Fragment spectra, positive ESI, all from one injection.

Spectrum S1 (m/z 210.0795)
strong (>30%): 210.080 [C7H16NO4S+ (precursor)]
medium (5-30%): 100.076 [C5H10NO+ methylene-morpholinium] 123.010 [C3H7O3S+ loss of C4H9NO] 149.108
weak (<5%): 70.065 [C4H8N+] 84.081 [C5H10N+] 88.075 [C4H10NO+ (*N1CCOCC1)]
Assignment: [M+H]+ of C7H15NO4S, probably 3[N-Morpholino]propane sulfonic acid, O=S(=O)(O)CCCN1CCOCC1. Likely class: Oxazinanes. Confidence 0.75. It comes off at 1.0 min.
Candidates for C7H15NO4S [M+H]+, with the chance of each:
3[N-Morpholino]propane sulfonic acid, O=S(=O)(O)CCCN1CCOCC1, p=0.75
O=S(=O)(O)CCC[N+]1([O-])CCCC1 (in silico), p=0.04
something else, p=0.21

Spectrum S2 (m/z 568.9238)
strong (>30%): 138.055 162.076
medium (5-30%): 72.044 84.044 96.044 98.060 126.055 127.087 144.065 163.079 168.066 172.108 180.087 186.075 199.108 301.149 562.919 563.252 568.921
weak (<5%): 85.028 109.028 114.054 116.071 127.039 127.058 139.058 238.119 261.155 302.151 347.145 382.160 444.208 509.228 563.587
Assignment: Low-mass fragments fit 172.108 C7H14N3O2+, 162.076 C6H12NO4+, 144.065 C6H10NO3+, 138.055 C7H8NO2+, 127.087 C6H11N2O+, 126.055 C6H8NO2+, 98.060 C5H8NO+, 96.044 C5H6NO+, 84.044 C4H6NO+, 72.044 C3H6NO+. Possible markers: 84.044 (glutamate or glutamine fragment). It comes off at 1.1 min.

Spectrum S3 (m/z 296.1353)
strong (>30%): 180.088 [C7H10N5O+]
medium (5-30%): 136.061 164.093 [C7H10N5+] 181.091 296.135 [C12H18N5O4+ (precursor)]
weak (<5%): 84.081 [C5H10N+]
Assignment: C12H18N5O4+; most likely C12H17N5O4 as [M+H]+. No structure assigned. Likely class: Purine nucleosides. Confidence 0.80. It comes off at 1.1 min.

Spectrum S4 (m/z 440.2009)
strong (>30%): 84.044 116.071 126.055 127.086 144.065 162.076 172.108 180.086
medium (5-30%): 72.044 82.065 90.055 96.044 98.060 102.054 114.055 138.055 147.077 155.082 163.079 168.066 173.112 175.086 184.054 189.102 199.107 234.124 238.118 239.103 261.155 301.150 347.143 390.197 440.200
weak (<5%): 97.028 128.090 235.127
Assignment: Low-mass fragments fit 172.108 C7H14N3O2+, 168.066 C8H10NO3+, 162.076 C6H12NO4+, 144.065 C6H10NO3+, 138.055 C7H8NO2+, 127.086 C6H11N2O+, 126.055 C6H8NO2+, 116.071 C5H10NO2+, 102.054 C4H8NO2+, 98.060 C5H8NO+, 96.044 C5H6NO+, 90.055 C3H8NO2+, 84.044 C4H6NO+, 82.065 C5H8N+, 72.044 C3H6NO+. Possible markers: 84.044 (glutamate or glutamine fragment). It comes off at 1.7 min.

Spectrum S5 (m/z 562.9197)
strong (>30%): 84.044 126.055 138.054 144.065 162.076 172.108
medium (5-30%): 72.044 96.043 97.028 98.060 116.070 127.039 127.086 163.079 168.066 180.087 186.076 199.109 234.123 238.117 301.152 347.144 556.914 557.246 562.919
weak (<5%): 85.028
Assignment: Low-mass fragments fit 172.108 C7H14N3O2+, 168.066 C8H10NO3+, 162.076 C6H12NO4+, 144.065 C6H10NO3+, 138.054 C7H8NO2+, 127.086 C6H11N2O+, 126.055 C6H8NO2+, 116.070 C5H10NO2+, 98.060 C5H8NO+, 84.044 C4H6NO+. Possible markers: 84.044 (glutamate or glutamine fragment). It comes off at 3.3 min.

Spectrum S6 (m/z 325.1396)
strong (>30%): 191.082 [C10H11N2O2+ (*n1c(=O)c(=O)[nH]c2cc(C)c(C)cc21)] 325.139 [C15H21N2O6+ (precursor)]
medium (5-30%): 81.034 [C5H5O+] 84.080 [C5H10N+] 147.092 [C9H11N2+] 173.071 [C10H9N2O+] 175.087 [C10H11N2O+] 192.085 307.129 [C15H19N2O5+ loss of H2O]
weak (<5%): 110.072 145.077 308.133
Assignment: [M+H]+ of C15H20N2O6, probably Quinoxalinedione + 2Methyl +, Cc1cc2[nH]c(=O)c(=O)n(CC(O)C(O)C(O)CO)c2cc1C. Likely class: Diazanaphthalenes. Confidence 0.79. It comes off at 3.7 min.
Candidates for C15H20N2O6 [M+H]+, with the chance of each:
Quinoxalinedione + 2Methyl +, Cc1cc2[nH]c(=O)c(=O)n(CC(O)C(O)C(O)CO)c2cc1C, p=0.79
Cc1cc2[nH]c(=O)c(=O)[nH]c2c(CC(O)C(O)C(O)CO)c1C, p=0.05
something else, p=0.16

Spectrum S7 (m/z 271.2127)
strong (>30%): 114.102 [C5H12N3+] 156.138 [C9H18NO+] 271.212 [C13H27N4O2+ (precursor)]
medium (5-30%): 72.080 [C4H10N+] 85.064 [C5H9O+] 86.096 [C5H12N+] 97.076 [C5H9N2+] 155.154 [C9H19N2+] 198.160 [C10H20N3O+ loss of C3H7NO] 215.186 [C10H23N4O+ loss of C3H4O]
weak (<5%): 74.060 102.091 [C5H12NO+] 115.087 [C5H11N2O+] 115.104 157.141 173.164 199.163
Assignment: C13H27N4O2+; most likely C13H26N4O2 as [M+H]+. No structure assigned. Confidence 0.84. It comes off at 4.0 min.

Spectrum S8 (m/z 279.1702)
strong (>30%): 120.080 [C8H10N+]
medium (5-30%): 86.096 [C5H12N+] 103.054 [C8H7+] 121.084 124.991 143.002 149.024 [C8H5O3+] 279.169 [C15H23N2O3+ (precursor)]
weak (<5%): 69.033 161.011 166.087 229.039 247.049
Assignment: Tentatively H-Phe-Leu-OH, CC(C)CC(NC(=O)C(N)Cc1ccccc1)C(=O)O or a related isomer (C15H22N2O3, [M+H]+). Likely class: Carboxylic acids and derivatives. Confidence 0.53. It comes off at 4.3 min.

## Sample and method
Instrument: impact II
Sample metadata: run type: blank; method: positive mode, impact II
Study: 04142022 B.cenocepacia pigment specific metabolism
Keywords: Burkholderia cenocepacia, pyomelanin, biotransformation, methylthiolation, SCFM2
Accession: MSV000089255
